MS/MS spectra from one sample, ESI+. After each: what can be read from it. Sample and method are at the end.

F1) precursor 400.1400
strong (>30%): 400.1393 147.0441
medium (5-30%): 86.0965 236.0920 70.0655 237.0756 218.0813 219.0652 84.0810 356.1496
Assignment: Ion formula probably C21H22NO7+. RT 168 s.
Annotated peaks: m/z 400.1393 C21H22NO7+ (precursor) | m/z 356.1496 C20H22NO5+ loss of CO2 | m/z 237.0756 C12H13O5+ loss of C9H9NO2 | m/z 236.0920 C12H14NO4+ loss of C9H8O3 | m/z 219.0652 C12H11O4+ loss of C9H11NO3 | m/z 218.0813 C12H12NO3+ loss of C9H10O4 | m/z 147.0441 C9H7O2+ | m/z 86.0965 C5H12N+ | m/z 84.0810 C5H10N+ | m/z 70.0655 C4H8N+

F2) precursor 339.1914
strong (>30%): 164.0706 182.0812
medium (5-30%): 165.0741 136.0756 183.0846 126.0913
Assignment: Ion formula probably C20H28NaO3+. This ion alone may not settle the call. Some main peaks are unassigned, so the spectrum may be mixed. RT 168 s.

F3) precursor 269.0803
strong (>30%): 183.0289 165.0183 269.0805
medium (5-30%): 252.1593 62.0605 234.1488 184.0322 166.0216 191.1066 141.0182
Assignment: Ion formula probably C16H13O4+. Some main peaks are unassigned, so the spectrum may be mixed. RT 174 s.

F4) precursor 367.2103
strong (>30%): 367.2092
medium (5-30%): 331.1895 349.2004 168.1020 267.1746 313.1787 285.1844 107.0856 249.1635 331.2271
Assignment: Losses from the precursor: H2O to 349.2004, 2 H2O to 331.1895, 3 H2O to 313.1787. Low-mass fragments fit 107.0856 C8H11+. RT 175 s.

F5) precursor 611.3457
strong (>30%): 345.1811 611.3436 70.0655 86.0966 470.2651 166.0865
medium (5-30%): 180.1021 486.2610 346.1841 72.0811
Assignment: Likely formula C33H46N4O7 ([M+H]+, ion C33H47N4O7+). RT 176 s.
Annotated peaks: m/z 611.3436 C33H47N4O7+ (precursor) | m/z 486.2610 C26H36N3O6+ loss of C7H11NO | m/z 470.2651 C26H36N3O5+ loss of C7H11NO2 | m/z 345.1811 C19H25N2O4+ | m/z 180.1021 C10H14NO2+ | m/z 166.0865 C9H12NO2+ | m/z 86.0966 C5H12N+ | m/z 72.0811 C4H10N+ | m/z 70.0655 C4H8N+

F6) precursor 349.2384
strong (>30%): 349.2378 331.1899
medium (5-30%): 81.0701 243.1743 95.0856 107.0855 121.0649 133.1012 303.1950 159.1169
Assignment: The ion is C21H33O4+. Class: Steroids and steroid derivatives. RT 178 s.
Annotated peaks: m/z 349.2378 C21H33O4+ (precursor) | m/z 303.1950 C19H27O3+ loss of C2H6O | m/z 243.1743 C17H23O+ loss of C4H10O3 | m/z 159.1169 C12H15+ loss of C9H18O4 | m/z 133.1012 C10H13+ | m/z 121.0649 C8H9O+ | m/z 107.0855 C8H11+ | m/z 95.0856 C7H11+ | m/z 81.0701 C6H9+

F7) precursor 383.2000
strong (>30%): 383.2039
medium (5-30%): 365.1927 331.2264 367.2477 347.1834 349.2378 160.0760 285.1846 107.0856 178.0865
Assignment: Low-mass fragments fit 107.0856 C8H11+. RT 182 s.

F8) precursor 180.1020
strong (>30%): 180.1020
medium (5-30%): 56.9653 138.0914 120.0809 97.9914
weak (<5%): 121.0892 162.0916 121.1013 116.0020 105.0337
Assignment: Likely formula C10H13NO2 ([M+H]+, ion C10H14NO2+). A better scan would help confirm this. RT 185 s.
Annotated peaks: m/z 180.1020 C10H14NO2+ (precursor) | m/z 162.0916 C10H12NO+ loss of H2O | m/z 138.0914 C8H12NO+ loss of C2H2O | m/z 121.1013 C9H13+ loss of CHNO2 | m/z 121.0892 C8H11N+• | m/z 120.0809 C8H10N+ loss of C2H4O2 | m/z 105.0337 C7H5O+ loss of C3H9NO

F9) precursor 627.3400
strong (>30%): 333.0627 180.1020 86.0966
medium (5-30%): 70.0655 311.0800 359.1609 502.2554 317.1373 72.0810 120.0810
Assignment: Ion formula probably C33H47N4O8+. Class: Tetrapyrroles and derivatives. RT 185 s.
Annotated peaks: m/z 502.2554 C26H36N3O7+ loss of C7H11NO | m/z 359.1609 C19H23N2O5+ | m/z 311.0800 C20H11N2O2+ | m/z 180.1020 C10H14NO2+ | m/z 120.0810 C8H10N+ | m/z 86.0966 C5H12N+ | m/z 72.0810 C4H10N+ | m/z 70.0655 C4H8N+

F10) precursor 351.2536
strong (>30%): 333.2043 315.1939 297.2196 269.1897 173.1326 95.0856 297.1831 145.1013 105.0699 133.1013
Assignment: Likely formula C21H34O4 ([M+H]+, ion C21H35O4+). Class: Steroids and steroid derivatives. RT 186 s.
Annotated peaks: m/z 269.1897 C19H25O+ loss of C2H10O3 | m/z 173.1326 C13H17+ loss of C8H18O4 | m/z 145.1013 C11H13+ | m/z 133.1013 C10H13+ | m/z 105.0699 C8H9+ | m/z 95.0856 C7H11+
Possible structures for C21H34O4 [M+H]+ (probability): Tetrahydrocorticosterone, CC12CC(O)C3C(CCC4CC(O)CCC43C)C1CCC2C(=O)CO: 0.30 | Pregnanetriolone, CC(O)C1(O)CCC2C3CCC4CC(O)CCC4(C)C3C(=O)CC21C: 0.22 | CC1(O)OCC23CCC4C(CCC5CC(O)CCC54C)C2(O)CCC13: 0.05 | Tetrahydrodeoxycortisol, CC12CCC(O)CC1CCC1C2CCC2(C)C1CCC2(O)C(=O)CO: 0.05 | none of these: 0.38

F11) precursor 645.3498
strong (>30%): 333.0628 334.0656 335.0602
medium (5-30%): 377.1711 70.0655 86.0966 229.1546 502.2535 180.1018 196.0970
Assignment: Ion formula probably C33H49N4O9+. A better scan would help confirm this. RT 187 s.
Annotated peaks: m/z 502.2535 C26H36N3O7+ loss of C7H13NO2 | m/z 377.1711 C19H25N2O6+ | m/z 333.0628 C17H9N4O4+ | m/z 229.1546 C11H21N2O3+ | m/z 196.0970 C10H14NO3+ | m/z 180.1018 C10H14NO2+ | m/z 86.0966 C5H12N+ | m/z 70.0655 C4H8N+

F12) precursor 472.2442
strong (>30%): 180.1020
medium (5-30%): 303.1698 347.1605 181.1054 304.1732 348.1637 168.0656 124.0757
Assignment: Ion formula probably C25H34N3O6+. This ion alone may not settle the call. RT 192 s.
Annotated peaks: m/z 347.1605 C18H23N2O5+ loss of C7H11NO | m/z 303.1698 C17H23N2O3+ loss of C8H11NO3 | m/z 180.1020 C10H14NO2+ | m/z 168.0656 C8H10NO3+ | m/z 124.0757 C7H10NO+

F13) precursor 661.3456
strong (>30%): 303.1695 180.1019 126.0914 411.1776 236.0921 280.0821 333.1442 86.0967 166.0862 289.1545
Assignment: Ion formula probably C33H49N4O10+. RT 200 s.
Annotated peaks: m/z 411.1776 C19H27N2O8+ | m/z 333.1442 C17H21N2O5+ | m/z 303.1695 C17H23N2O3+ | m/z 289.1545 C16H21N2O3+ | m/z 280.0821 C13H14NO6+ | m/z 236.0921 C12H14NO4+ | m/z 180.1019 C10H14NO2+ | m/z 166.0862 C9H12NO2+ | m/z 126.0914 C7H12NO+ | m/z 86.0967 C5H12N+

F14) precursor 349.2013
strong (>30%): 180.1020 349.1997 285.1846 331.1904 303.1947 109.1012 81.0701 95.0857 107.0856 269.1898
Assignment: Likely formula C20H28O5 ([M+H]+, ion C20H29O5+). RT 201 s.
Annotated peaks: m/z 349.1997 C20H29O5+ (precursor) | m/z 331.1904 C20H27O4+ loss of H2O | m/z 303.1947 C19H27O3+ loss of CH2O2 | m/z 285.1846 C19H25O2+ loss of CH2O2 + H2O | m/z 269.1898 C19H25O+ loss of CH4O4 | m/z 109.1012 C8H13+ | m/z 107.0856 C8H11+ | m/z 95.0857 C7H11+ | m/z 81.0701 C6H9+

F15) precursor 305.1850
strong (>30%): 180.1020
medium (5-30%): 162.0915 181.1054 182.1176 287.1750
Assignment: Formula candidates: C17H25N2O3+ (score 0.90, explains 84%). The first would be C17H24N2O3 as [M+H]+. If C17H25N2O3+: main product ions: 287.1750 C17H23N2O2+, 182.1176 C10H16NO2+, 180.1020 C10H14NO2+, 162.0915 C10H12NO+. RT 201 s.

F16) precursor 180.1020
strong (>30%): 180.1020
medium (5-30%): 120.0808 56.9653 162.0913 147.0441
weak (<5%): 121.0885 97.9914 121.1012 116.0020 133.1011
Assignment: Likely formula C10H13NO2 ([M+H]+, ion C10H14NO2+). RT 202 s.
Annotated peaks: m/z 180.1020 C10H14NO2+ (precursor) | m/z 162.0913 C10H12NO+ loss of H2O | m/z 121.1012 C9H13+ loss of CHNO2 | m/z 121.0885 C8H11N+• | m/z 120.0808 C8H10N+ loss of C2H4O2

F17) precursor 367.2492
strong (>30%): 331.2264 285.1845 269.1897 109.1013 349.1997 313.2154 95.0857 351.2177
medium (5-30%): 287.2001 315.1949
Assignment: Likely formula C21H34O5 ([M+H]+, ion C21H35O5+). A better scan would help confirm this. RT 211 s.
Annotated peaks: m/z 351.2177 C20H31O5+ loss of CH4 | m/z 331.2264 C21H31O3+ loss of 2 H2O | m/z 315.1949 C20H27O3+ loss of CH8O2 | m/z 313.2154 C21H29O2+ loss of 3 H2O | m/z 287.2001 C19H27O2+ loss of C2H8O3 | m/z 285.1845 C19H25O2+ loss of C2H10O3 | m/z 269.1897 C19H25O+ loss of C2H10O4 | m/z 109.1013 C8H13+ | m/z 95.0857 C7H11+
Possible structures for C21H34O5 [M+H]+ (probability): Cortolone, CC12CCC(O)CC1CCC1C2C(=O)CC2(C)C1CCC2(O)C(O)CO: 0.31 | none of these: 0.69

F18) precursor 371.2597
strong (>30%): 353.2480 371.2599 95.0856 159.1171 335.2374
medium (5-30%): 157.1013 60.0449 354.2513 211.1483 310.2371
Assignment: Likely formula C24H38O5 ([M+H-2H2O]+, ion C24H35O3+). Class: Steroids and steroid derivatives. RT 214 s.
Annotated peaks: m/z 371.2599 C24H35O3+ (precursor) | m/z 353.2480 C24H33O2+ loss of H2O | m/z 335.2374 C24H31O+ loss of 2 H2O | m/z 211.1483 C16H19+ loss of C8H16O3 | m/z 159.1171 C12H15+ | m/z 157.1013 C12H13+ | m/z 95.0856 C7H11+
Possible structures for C24H38O5 [M+H-2H2O]+ (probability): CC(CCC(=O)O)C1CCC2C3C(=CC(O)C12C)C1(C)CCC(O)CC1CC3O: 0.12 | CC(CCC(=O)O)C1CCC2C3C(=O)C(O)C4CC(O)CCC4(C)C3CCC12C: 0.10 | CC(CCC(=O)O)C1CCC2C3C(O)C=C4CC(O)CCC4(C)C3C(O)CC12C: 0.03 | none of these: 0.75

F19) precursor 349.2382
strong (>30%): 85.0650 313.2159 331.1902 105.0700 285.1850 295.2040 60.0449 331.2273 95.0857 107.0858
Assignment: Tentatively Alfadolone, CC12CC(=O)C3C(CCC4CC(O)CCC43C)C1CCC2C(=O)CO or a related isomer (C21H32O4, [M+H]+). RT 215 s.
Annotated peaks: m/z 331.2273 C21H31O3+ loss of H2O | m/z 313.2159 C21H29O2+ loss of 2 H2O | m/z 285.1850 C19H25O2+ loss of C2H8O2 | m/z 107.0858 C8H11+ | m/z 105.0700 C8H9+ | m/z 95.0857 C7H11+ | m/z 85.0650 C5H9O+
Possible structures (probability): Alfadolone, CC12CC(=O)C3C(CCC4CC(O)CCC43C)C1CCC2C(=O)CO as [M+H]+: 0.45 | CC(=O)C1CCC2C3CCC4CC(O)C(O)CC4(C)C3C(=O)CC12C as [M+H]+: 0.07 | CC(=O)C1(O)CCC2C3CCC4CC(O)CCC4(C)C3C(=O)CC21C as [M+H]+: 0.06 | CC12CCC(O)CC1CCC1C2C(O)CC2(C)C1CCC2(O)C(=O)CO as [M+H-H2O]+: 0.06 | none of these: 0.36

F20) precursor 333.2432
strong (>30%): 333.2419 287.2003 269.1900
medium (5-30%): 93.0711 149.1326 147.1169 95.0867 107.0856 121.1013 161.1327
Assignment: Likely formula C21H32O3 ([M+H]+, ion C21H33O3+). Class: Steroids and steroid derivatives. RT 217 s.
Annotated peaks: m/z 333.2419 C21H33O3+ (precursor) | m/z 287.2003 C19H27O2+ loss of C2H6O | m/z 269.1900 C19H25O+ loss of C2H8O2 | m/z 161.1327 C12H17+ loss of C9H16O3 | m/z 149.1326 C11H17+ loss of C10H16O3 | m/z 147.1169 C11H15+ loss of C10H18O3 | m/z 121.1013 C9H13+ | m/z 107.0856 C8H11+
Possible structures (probability): Alfaxalone, CC(=O)C1CCC2C3CCC4CC(O)CCC4(C)C3C(=O)CC12C as [M+H]+: 0.28 | CC(=O)C1=CC(O)C2C3CCC4CC(O)CCC4(C)C3CCC12C as [M+H]+: 0.10 | CC12CCC3C(CCC4CC(O)CCC43C)C1CC=C2C(=O)CO as [M+H]+ (in silico): 0.06 | Tetrahydrodeoxycortisol, CC12CCC(O)CC1CCC1C2CCC2(C)C1CCC2(O)C(=O)CO as [M+H-H2O]+: 0.06 | none of these: 0.50

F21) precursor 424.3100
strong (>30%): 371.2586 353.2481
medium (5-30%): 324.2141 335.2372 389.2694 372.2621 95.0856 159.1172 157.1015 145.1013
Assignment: Low-mass fragments fit 159.1172 C12H15+, 157.1015 C12H13+, 145.1013 C11H13+, 95.0856 C7H11+. RT 218 s.

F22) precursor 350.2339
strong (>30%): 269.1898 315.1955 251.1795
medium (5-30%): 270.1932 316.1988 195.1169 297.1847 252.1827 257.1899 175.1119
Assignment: Tentatively CC(C)(O)c1ccc2c(c1)C(O)CC1C(C)(C(=O)O)CCCC21C or a related isomer (C20H28O4, [M+NH4]+). RT 227 s.
Annotated peaks: m/z 315.1955 C20H27O3+ loss of H2O + NH3 | m/z 297.1847 C20H25O2+ loss of 2 H2O + NH3 | m/z 269.1898 C19H25O+ loss of CH7NO3 | m/z 257.1899 C18H25O+ loss of C2H7NO3 | m/z 251.1795 C19H23+ loss of CH9NO4 | m/z 175.1119 C12H15O+ loss of C8H17NO3
Possible structures for C20H28O4 [M+NH4]+ (probability): CC(C)(O)c1ccc2c(c1)C(O)CC1C(C)(C(=O)O)CCCC21C: 0.28 | CC(CO)c1ccc2c(c1)C(O)CC1C(C)(C(=O)O)CCCC21C: 0.12 | 1beta,7beta-Dihydroxydehydroabietic acid, CC(C)c1ccc2c(c1)C(O)CC1C(C)(C(=O)O)CCC(O)C21C: 0.05 | CC(C)(O)c1ccc2c(c1)CCC1C(C)(C(=O)O)CCC(O)C21C: 0.03 | CC(O)(CO)c1ccc2c(c1)CCC1C(C)(C(=O)O)CCCC21C: 0.03 | none of these: 0.49

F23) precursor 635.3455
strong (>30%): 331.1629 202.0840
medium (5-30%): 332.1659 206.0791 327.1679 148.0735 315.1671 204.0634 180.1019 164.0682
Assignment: Likely formula C33H48N4O7 ([M+Na]+, ion C33H48N4NaO7+). This ion alone may not settle the call. RT 228 s.
Annotated peaks: m/z 206.0791 C9H13NNaO3+ | m/z 204.0634 C9H11NNaO3+ | m/z 202.0840 C10H13NNaO2+ | m/z 180.1019 C10H14NO2+ | m/z 164.0682 C7H11NNaO2+ | m/z 148.0735 C7H11NNaO+

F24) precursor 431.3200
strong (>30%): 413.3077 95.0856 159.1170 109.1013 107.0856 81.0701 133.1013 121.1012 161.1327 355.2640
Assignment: Formula candidates: C24H47O4S+ (score 0.17, explains 82%). Low-mass fragments fit 161.1327 C12H17+, 159.1170 C12H15+, 133.1013 C10H13+, 121.1012 C9H13+, 109.1013 C8H13+, 107.0856 C8H11+, 95.0856 C7H11+, 81.0701 C6H9+. RT 232 s.

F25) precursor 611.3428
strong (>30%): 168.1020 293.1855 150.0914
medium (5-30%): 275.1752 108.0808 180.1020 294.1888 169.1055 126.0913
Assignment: Ion formula probably C33H47N4O7+. A better scan would help confirm this. RT 235 s.
Annotated peaks: m/z 293.1855 C16H25N2O3+ | m/z 275.1752 C16H23N2O2+ | m/z 180.1020 C10H14NO2+ | m/z 168.1020 C9H14NO2+ | m/z 150.0914 C9H12NO+ | m/z 126.0913 C7H12NO+ | m/z 108.0808 C7H10N+

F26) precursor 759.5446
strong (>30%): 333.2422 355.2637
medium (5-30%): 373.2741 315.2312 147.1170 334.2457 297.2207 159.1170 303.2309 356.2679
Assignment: Low-mass fragments fit 159.1170 C12H15+, 147.1170 C11H15+. RT 235 s.

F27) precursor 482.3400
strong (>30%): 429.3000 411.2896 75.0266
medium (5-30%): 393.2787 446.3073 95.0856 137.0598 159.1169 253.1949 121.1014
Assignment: Low-mass fragments fit 159.1169 C12H15+, 121.1014 C9H13+, 95.0856 C7H11+. RT 239 s.

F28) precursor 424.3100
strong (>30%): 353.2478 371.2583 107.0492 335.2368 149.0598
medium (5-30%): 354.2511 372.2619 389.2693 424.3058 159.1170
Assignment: Low-mass fragments fit 159.1170 C12H15+. RT 241 s.

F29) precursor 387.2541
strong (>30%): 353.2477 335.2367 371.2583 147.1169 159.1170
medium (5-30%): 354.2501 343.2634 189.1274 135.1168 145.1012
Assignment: The ion is C24H35O4+. Class: Steroids and steroid derivatives. RT 243 s.
Annotated peaks: m/z 343.2634 C23H35O2+ loss of CO2 | m/z 189.1274 C13H17O+ loss of C11H18O3 | m/z 159.1170 C12H15+ | m/z 147.1169 C11H15+ | m/z 145.1012 C11H13+ | m/z 135.1168 C10H15+

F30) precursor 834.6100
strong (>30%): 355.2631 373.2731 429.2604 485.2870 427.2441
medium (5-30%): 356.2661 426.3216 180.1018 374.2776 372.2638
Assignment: Ion formula probably C48H84NO10+. RT 246 s.
Annotated peaks: m/z 429.2604 C33H33+ | m/z 427.2441 C33H31+ | m/z 426.3216 C24H44NO5+ | m/z 373.2731 C24H37O3+ | m/z 355.2631 C24H35O2+ | m/z 180.1018 C10H14NO2+

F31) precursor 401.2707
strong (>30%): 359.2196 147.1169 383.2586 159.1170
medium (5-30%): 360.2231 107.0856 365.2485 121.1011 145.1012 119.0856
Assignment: Likely formula C25H36O4 ([M+H]+, ion C25H37O4+). RT 248 s.
Annotated peaks: m/z 383.2586 C25H35O3+ loss of H2O | m/z 365.2485 C25H33O2+ loss of 2 H2O | m/z 159.1170 C12H15+ | m/z 147.1169 C11H15+ | m/z 145.1012 C11H13+ | m/z 121.1011 C9H13+ | m/z 119.0856 C9H11+ | m/z 107.0856 C8H11+

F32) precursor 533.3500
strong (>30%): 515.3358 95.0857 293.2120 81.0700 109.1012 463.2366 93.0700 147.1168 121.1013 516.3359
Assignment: Ion formula probably C31H49O7+. RT 253 s.
Annotated peaks: m/z 515.3358 C31H47O6+ loss of H2O | m/z 293.2120 C18H29O3+ | m/z 147.1168 C11H15+ | m/z 121.1013 C9H13+ | m/z 109.1012 C8H13+ | m/z 95.0857 C7H11+ | m/z 93.0700 C7H9+ | m/z 81.0700 C6H9+

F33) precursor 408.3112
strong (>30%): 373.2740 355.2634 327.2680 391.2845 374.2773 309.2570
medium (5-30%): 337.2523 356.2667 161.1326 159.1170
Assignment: [M+NH4]+ of C24H38O4; best candidate, uncertain: 12-Ketolithocholic acid, CC(CCC(=O)O)C1CCC2C3CCC4CC(O)CCC4(C)C3CC(=O)C12C. Class: Steroids and steroid derivatives. RT 274 s.
Annotated peaks: m/z 391.2845 C24H39O4+ loss of NH3 | m/z 373.2740 C24H37O3+ loss of H2O + NH3 | m/z 355.2634 C24H35O2+ loss of 2 H2O + NH3 | m/z 337.2523 C24H33O+ loss of H9NO3 | m/z 327.2680 C23H35O+ loss of CH7NO3 | m/z 309.2570 C23H33+ loss of CH9NO4 | m/z 161.1326 C12H17+ | m/z 159.1170 C12H15+
Possible structures for C24H38O4 [M+NH4]+ (probability): 12-Ketolithocholic acid, CC(CCC(=O)O)C1CCC2C3CCC4CC(O)CCC4(C)C3CC(=O)C12C: 0.57 | 7beta-Hydroxy-12-oxo-5beta-cholan-24-oic Acid, CC(CCC(=O)O)C1CCC2C3C(O)CC4CCCCC4(C)C3CC(=O)C12C: 0.07 | 3a,7k-chenodeoxy-cholic-acid, CC(CCC(=O)O)C1CCC2C3C(=O)CC4CC(O)CCC4(C)C3CCC12C: 0.06 | none of these: 0.30

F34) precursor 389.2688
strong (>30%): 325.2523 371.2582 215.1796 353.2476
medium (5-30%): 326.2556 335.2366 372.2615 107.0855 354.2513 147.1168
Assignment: Tentatively 3,12-Diketocholanic acid, CC(CCC(=O)O)C1CCC2C3CCC4CC(=O)CCC4(C)C3CC(=O)C12C or a related isomer (C24H36O4, [M+H]+). Class: Steroids and steroid derivatives. RT 281 s.
Annotated peaks: m/z 371.2582 C24H35O3+ loss of H2O | m/z 353.2476 C24H33O2+ loss of 2 H2O | m/z 335.2366 C24H31O+ loss of 3 H2O | m/z 325.2523 C23H33O+ loss of CH2O2 + H2O | m/z 215.1796 C16H23+ loss of C8H14O4 | m/z 147.1168 C11H15+ | m/z 107.0855 C8H11+
Possible structures for C24H36O4 [M+H]+ (probability): 3,12-Diketocholanic acid, CC(CCC(=O)O)C1CCC2C3CCC4CC(=O)CCC4(C)C3CC(=O)C12C: 0.40 | 7,12-Dioxo-5beta-cholan-24-oic acid, CC(CCC(=O)O)C1CCC2C3C(=O)CC4CCCCC4(C)C3CC(=O)C12C: 0.04 | none of these: 0.56

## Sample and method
Organism or sample type: Rattus norvegicus
Mass spectrometer: Q Exactive
Study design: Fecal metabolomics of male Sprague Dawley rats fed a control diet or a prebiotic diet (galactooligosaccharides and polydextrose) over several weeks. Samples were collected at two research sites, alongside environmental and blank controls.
Sample metadata: material: feces
Data set: ONR RatStudy
Keywords: Sleep Deprivation
